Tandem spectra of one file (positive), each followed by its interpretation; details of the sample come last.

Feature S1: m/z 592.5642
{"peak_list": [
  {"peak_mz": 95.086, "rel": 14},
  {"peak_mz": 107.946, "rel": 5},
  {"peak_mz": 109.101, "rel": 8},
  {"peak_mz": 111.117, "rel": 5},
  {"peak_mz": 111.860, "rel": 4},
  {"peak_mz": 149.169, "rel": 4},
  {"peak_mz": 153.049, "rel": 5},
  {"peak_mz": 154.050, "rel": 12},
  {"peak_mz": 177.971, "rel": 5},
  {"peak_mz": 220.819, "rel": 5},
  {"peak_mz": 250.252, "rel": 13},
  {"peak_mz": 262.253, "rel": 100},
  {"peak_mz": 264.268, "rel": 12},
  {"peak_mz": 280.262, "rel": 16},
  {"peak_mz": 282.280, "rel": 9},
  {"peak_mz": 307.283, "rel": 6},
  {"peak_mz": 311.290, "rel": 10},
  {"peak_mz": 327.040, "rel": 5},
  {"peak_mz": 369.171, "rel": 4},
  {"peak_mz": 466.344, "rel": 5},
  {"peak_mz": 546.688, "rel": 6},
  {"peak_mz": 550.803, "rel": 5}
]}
A weak lead: Cer 38:2;O2, C38H73NO3, [M+H]+. It comes off at 3540 s.
Peaks:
- 282.280: C18H36NO+
- 280.262: C18H34NO+
- 264.268: C18H34N+
- 262.253: C18H32N+
- 250.252: C17H32N+
- 111.117: C8H15+
- 109.101: C8H13+
- 95.086: C7H11+

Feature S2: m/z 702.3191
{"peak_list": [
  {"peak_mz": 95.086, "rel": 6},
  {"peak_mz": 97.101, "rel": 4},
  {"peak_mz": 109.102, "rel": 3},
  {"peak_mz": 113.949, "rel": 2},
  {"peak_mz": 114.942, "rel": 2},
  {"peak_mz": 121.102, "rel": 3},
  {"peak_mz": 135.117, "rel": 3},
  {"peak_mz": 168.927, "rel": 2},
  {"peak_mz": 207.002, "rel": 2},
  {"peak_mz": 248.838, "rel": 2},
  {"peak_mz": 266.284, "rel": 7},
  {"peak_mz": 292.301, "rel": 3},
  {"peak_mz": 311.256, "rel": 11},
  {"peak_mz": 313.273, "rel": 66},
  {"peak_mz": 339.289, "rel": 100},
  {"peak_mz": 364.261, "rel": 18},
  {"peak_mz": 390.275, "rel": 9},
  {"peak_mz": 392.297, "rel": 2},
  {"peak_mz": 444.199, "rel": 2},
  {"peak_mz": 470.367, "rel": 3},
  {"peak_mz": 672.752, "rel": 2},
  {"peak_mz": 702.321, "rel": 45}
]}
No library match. Formula candidates: C31H54NNaO13P+, score 0.20; C39H48N3O7S+, score 0.09. Low-mass fragments fit 95.086 C7H11+. It comes off at 3545 s.

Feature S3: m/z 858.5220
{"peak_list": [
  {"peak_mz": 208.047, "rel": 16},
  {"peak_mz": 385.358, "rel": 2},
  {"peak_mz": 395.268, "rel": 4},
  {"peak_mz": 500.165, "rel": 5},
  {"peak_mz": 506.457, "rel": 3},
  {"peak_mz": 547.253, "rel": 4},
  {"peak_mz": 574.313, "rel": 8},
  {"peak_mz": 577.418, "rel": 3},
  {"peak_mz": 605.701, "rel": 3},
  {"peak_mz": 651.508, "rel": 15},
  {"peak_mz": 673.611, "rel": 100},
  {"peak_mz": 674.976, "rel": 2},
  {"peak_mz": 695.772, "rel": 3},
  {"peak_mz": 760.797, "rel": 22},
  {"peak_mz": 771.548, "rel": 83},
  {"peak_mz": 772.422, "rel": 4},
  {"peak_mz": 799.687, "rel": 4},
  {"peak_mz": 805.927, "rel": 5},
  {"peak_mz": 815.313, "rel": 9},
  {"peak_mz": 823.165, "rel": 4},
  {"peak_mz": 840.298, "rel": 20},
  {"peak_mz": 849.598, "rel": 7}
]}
Composition C46H78NNaO10P+; not identified further. A better scan would help confirm this. It comes off at 3548 s.

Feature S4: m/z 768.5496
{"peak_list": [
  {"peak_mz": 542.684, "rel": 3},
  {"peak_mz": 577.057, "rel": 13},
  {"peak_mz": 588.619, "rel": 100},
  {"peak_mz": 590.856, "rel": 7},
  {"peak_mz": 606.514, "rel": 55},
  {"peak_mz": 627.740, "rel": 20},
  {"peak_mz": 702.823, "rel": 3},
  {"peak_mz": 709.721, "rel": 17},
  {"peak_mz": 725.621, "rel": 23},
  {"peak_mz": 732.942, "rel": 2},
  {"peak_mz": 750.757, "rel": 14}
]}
Composition C41H80NNaO8P+; not identified further. A better scan would help confirm this. Much of the strong signal is not assigned to this ion. It comes off at 3551 s.

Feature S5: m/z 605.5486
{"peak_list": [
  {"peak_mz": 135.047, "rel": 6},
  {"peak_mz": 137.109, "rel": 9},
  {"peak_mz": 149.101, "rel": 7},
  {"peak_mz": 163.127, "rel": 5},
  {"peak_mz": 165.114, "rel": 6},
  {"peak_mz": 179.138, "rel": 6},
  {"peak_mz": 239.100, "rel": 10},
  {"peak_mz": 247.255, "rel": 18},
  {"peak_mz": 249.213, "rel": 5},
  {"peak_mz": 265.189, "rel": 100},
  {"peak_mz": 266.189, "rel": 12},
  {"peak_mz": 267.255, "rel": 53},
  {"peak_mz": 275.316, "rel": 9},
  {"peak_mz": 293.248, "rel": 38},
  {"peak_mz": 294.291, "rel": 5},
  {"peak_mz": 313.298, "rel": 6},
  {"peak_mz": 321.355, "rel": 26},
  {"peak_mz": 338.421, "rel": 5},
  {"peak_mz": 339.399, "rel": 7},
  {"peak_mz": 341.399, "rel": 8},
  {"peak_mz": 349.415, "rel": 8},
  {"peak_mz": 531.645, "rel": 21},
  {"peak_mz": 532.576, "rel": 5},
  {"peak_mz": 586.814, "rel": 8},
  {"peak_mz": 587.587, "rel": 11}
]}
Tentative composition C39H73O4+. It comes off at 3554 s.

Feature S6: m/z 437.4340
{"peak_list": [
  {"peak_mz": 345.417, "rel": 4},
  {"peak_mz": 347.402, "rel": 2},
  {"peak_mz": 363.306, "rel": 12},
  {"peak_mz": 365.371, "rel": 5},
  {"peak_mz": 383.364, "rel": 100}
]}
Tentative composition C29H57O2+. Another ion of the same compound would help confirm this. Much of the strong signal is not assigned to this ion. It comes off at 3555 s.

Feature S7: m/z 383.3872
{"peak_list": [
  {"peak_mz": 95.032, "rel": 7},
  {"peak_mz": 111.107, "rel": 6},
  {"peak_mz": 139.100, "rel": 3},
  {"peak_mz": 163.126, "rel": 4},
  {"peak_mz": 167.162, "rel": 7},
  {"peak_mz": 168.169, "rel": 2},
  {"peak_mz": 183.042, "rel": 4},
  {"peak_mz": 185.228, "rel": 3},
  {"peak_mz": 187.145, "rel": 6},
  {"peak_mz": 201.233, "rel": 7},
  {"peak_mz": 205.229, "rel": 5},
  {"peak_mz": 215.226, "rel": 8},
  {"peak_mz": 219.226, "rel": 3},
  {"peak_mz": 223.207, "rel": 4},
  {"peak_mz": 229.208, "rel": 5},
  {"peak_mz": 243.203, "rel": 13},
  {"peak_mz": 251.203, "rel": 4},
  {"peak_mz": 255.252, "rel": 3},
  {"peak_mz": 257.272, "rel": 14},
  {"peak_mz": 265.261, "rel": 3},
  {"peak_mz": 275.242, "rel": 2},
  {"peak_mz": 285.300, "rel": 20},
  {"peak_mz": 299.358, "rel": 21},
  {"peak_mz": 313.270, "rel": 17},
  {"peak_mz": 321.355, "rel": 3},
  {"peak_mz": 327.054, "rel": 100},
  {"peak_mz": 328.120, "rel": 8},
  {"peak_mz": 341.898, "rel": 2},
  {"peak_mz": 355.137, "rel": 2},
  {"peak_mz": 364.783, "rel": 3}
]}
Tentative composition C25H51O2+. Much of the strong signal is not assigned to this ion. It comes off at 3556 s.

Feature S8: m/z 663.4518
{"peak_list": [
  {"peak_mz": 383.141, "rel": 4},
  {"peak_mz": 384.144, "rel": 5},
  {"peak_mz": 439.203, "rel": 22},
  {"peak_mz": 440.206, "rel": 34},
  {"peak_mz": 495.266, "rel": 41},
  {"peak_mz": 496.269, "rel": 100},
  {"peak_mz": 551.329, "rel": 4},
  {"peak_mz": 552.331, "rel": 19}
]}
Tentatively Tris(2,4-di-tert-butylphenyl)phosphate, CC(C)(C)c1ccc(OP(=O)(Oc2ccc(C(C)(C)C)cc2C(C)(C)C)Oc2ccc(C(C)(C)C)cc2C(C)(C)C)c(C(C)(C)C)c1 (C42H63O4P, [M+H]+). It comes off at 3556 s.

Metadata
Organism: Mus musculus
Instrument: LTQ Orbitrap Velos
Strain: C57BL/6J
Material: brain cortex
Time: 2 days
Treatment: wild-type West Nile virus
Extract: MPLEx chloroform/methanol, lipid phase
Method: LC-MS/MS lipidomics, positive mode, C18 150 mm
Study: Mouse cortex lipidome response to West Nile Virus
Tags: omics, lipidomics, WNV
